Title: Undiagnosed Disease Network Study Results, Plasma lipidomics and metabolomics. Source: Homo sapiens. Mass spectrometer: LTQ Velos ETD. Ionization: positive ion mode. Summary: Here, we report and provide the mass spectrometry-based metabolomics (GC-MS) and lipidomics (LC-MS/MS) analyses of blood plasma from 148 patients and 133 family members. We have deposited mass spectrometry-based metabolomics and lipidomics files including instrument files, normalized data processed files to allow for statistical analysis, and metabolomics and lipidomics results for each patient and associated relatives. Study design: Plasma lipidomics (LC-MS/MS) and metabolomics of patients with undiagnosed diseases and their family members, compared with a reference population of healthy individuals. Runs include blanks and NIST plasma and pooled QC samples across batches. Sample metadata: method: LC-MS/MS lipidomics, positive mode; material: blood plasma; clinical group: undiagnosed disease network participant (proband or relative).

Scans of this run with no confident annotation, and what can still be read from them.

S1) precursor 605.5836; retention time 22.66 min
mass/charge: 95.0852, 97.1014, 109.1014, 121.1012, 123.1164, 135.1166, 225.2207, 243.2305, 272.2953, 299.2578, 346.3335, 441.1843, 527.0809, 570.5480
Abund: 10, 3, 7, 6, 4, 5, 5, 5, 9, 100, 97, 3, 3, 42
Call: Reads as inorganic or metal-containing ion. This scan alone may not settle the call.

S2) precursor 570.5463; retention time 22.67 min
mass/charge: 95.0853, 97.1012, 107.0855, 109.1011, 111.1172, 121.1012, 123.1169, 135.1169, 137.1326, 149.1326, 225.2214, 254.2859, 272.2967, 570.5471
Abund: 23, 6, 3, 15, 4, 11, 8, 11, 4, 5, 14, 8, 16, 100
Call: Small ions: 149.1326 C11H17+, 137.1326 C10H17+, 135.1169 C10H15+, 123.1169 C9H15+, 121.1012 C9H13+, 111.1172 C8H15+, 109.1011 C8H13+, 107.0855 C8H11+, 97.1012 C7H13+, 95.0853 C7H11+.

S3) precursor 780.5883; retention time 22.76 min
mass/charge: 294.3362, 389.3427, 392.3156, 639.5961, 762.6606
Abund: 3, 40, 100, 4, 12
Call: Probably PE 40:3, C45H84NO8P, as [M+H-H2O]+.
Annotated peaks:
- 389.3427 C26H45O2+
- 392.3156 C24H42NO3+

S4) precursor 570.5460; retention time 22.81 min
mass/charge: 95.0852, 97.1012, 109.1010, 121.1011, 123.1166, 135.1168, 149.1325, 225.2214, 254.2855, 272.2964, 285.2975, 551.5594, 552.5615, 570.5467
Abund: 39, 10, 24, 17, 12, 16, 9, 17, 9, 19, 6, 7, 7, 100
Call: Small ions: 149.1325 C11H17+, 135.1168 C10H15+, 123.1166 C9H15+, 121.1011 C9H13+, 109.1010 C8H13+, 97.1012 C7H13+, 95.0852 C7H11+.

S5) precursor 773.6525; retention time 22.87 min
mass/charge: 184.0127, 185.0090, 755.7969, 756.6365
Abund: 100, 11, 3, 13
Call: Probably SM 39:1;O2, C44H89N2O6P, as [M+H]+. This scan alone may not settle the call.

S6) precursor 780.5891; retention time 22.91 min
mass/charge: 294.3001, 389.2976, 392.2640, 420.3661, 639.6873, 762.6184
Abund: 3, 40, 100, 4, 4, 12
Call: Best ion formula, uncertain: C45H83NO7P+. This scan alone may not settle the call.

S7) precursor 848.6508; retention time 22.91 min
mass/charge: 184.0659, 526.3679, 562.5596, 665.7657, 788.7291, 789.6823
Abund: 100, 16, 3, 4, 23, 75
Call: Best ion formula, uncertain: C50H91NO7P+. This scan alone may not settle the call.

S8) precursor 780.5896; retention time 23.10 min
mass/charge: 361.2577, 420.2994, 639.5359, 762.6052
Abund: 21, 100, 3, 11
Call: Best ion formula, uncertain: C45H83NO7P+. This scan alone may not settle the call.

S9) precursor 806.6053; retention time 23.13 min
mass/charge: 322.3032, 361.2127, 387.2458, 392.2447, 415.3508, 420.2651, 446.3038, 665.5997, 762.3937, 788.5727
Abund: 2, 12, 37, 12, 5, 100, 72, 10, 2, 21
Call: Composition C47H85NO7P+; not identified further. Likely class: Glycerophospholipids. This scan alone may not settle the call.
Annotated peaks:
- 361.2127 C18H34O5P+
- 420.2651 C24H39NO3P+
- 446.3038 C23H45NO5P+
- 665.5997 C42H82O3P+
- 788.5727 C47H81O7P+•

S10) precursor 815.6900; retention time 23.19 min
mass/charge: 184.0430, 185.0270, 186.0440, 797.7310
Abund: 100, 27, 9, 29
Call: A weak lead: SM 42:2;O2, C47H93N2O6P, [M+H]+. What was isolated is the M+2 isotope of that ion.

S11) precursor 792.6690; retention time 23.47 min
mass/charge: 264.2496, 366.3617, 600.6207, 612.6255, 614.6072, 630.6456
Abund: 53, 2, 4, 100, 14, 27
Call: Composition C48H90NO7+; not identified further. This scan alone may not settle the call.

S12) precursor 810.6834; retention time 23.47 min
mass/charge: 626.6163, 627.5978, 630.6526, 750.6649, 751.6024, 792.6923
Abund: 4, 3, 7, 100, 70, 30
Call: Best ion formula, uncertain: C48H92NO8+. This scan alone may not settle the call.

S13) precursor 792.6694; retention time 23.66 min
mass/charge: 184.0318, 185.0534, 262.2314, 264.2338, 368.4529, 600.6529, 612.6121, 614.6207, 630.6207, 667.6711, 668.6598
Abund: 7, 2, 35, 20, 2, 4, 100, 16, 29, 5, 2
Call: Best ion formula, uncertain: C48H90NO7+.

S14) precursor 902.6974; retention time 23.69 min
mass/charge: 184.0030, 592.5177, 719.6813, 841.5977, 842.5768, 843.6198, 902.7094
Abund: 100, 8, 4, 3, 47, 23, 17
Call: A weak lead: PC O-46:7, C54H96NO7P, [M+H]+. This scan alone may not settle the call.

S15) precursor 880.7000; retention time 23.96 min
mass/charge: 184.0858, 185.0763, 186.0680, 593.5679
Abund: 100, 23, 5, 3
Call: Best ion formula, uncertain: C52H97NO7P+. What was isolated is the M+2 isotope of that ion.

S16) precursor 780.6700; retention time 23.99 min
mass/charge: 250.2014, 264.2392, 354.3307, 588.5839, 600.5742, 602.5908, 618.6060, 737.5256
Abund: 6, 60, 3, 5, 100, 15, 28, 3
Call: Composition C47H90NO7+; not identified further. This scan alone may not settle the call.

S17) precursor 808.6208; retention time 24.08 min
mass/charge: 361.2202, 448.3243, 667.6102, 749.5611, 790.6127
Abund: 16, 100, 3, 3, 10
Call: Composition C47H87NO7P+; not identified further. This scan alone may not settle the call.

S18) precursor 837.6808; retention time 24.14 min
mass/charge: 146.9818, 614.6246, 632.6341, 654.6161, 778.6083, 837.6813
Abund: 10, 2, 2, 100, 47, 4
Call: Probably SM 42:1;O2, C47H95N2O6P, as [M+Na]+.
Annotated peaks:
- 146.9818 C2H5NaO4P+
- 778.6083 C44H86NNaO6P+ (loss of C3H9N)
- 837.6813 C47H95N2NaO6P+ (precursor)

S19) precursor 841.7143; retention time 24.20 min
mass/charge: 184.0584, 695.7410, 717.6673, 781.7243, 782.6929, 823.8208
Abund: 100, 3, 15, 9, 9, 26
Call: Best ion formula, uncertain: C49H98N2O6P+. This scan alone may not settle the call. Much of the strong signal is not assigned to this ion.

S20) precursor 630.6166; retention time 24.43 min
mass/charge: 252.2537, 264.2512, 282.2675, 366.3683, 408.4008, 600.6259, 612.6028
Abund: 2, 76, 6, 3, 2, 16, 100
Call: Best ion formula, uncertain: C42H80NO2+. This scan alone may not settle the call.

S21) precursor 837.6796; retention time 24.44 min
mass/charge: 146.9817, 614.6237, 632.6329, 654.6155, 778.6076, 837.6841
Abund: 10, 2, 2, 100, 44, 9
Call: Probably SM 42:1;O2, C47H95N2O6P, as [M+Na]+.
Annotated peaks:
- 146.9817 C2H5NaO4P+
- 778.6076 C44H86NNaO6P+ (loss of C3H9N)
- 837.6841 C47H95N2NaO6P+ (precursor)

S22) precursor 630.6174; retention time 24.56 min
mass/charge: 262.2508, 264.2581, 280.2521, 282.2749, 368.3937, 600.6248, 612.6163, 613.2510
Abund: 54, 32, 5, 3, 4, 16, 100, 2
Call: Best ion formula, uncertain: C42H80NO2+. This scan alone may not settle the call. Much of the strong signal is not assigned to this ion.

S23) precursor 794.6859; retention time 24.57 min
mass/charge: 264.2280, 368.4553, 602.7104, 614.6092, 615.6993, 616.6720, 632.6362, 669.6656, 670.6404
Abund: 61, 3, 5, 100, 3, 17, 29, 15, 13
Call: Probably HexCer 42:1;O2, C48H93NO8, as [M+H-H2O]+.
Annotated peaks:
- 614.6092 C38H80NO4+
- 632.6362 C42H82NO2+

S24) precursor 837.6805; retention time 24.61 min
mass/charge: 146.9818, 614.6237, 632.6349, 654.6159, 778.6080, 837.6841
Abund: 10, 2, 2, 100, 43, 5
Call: Probably SM 42:1;O2, C47H95N2O6P, as [M+Na]+.
Annotated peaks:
- 146.9818 C2H5NaO4P+
- 778.6080 C44H86NNaO6P+ (loss of C3H9N)
- 837.6841 C47H95N2NaO6P+ (precursor)

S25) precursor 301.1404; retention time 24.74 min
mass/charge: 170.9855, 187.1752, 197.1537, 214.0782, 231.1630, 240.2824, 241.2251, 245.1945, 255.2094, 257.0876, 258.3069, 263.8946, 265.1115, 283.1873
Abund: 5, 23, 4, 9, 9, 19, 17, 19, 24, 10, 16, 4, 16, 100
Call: Composition C16H22NaO4+; not identified further. Another ion of the same compound would help confirm this. Much of the strong signal is not assigned to this ion.

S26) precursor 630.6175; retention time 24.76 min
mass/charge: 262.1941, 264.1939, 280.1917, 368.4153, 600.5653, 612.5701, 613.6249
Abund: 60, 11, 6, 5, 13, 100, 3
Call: Composition C42H80NO2+; not identified further. This scan alone may not settle the call. Much of the strong signal is not assigned to this ion.

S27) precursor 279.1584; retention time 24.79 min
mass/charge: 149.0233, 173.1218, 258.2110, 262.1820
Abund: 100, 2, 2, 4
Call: Likely formula C16H22O4 ([M+H]+, ion C16H23O4+). Likely class: Benzene and substituted derivatives.
Ranked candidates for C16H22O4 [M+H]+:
- Dibutyl phthalate, CCCCOC(=O)c1ccccc1C(=O)OCCCC, p=0.27
- Diisobutyl phthalate, CC(C)COC(=O)c1ccccc1C(=O)OCC(C)C, p=0.07
- Octyl hydrogen phthalate, CCCCCCCCOC(=O)c1ccccc1C(=O)O, p=0.07
- not listed, p=0.59
Annotated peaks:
- 149.0233 C8H5O3+

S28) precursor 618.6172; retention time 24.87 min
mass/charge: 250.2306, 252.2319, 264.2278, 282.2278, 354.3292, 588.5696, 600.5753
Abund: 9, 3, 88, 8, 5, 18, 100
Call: Composition C41H80NO2+; not identified further. This scan alone may not settle the call. Much of the strong signal is not assigned to this ion.

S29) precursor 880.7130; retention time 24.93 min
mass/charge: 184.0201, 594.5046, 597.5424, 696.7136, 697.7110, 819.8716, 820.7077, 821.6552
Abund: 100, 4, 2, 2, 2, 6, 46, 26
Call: Best ion formula, uncertain: C52H99NO7P+. This scan alone may not settle the call. Much of the strong signal is not assigned to this ion.
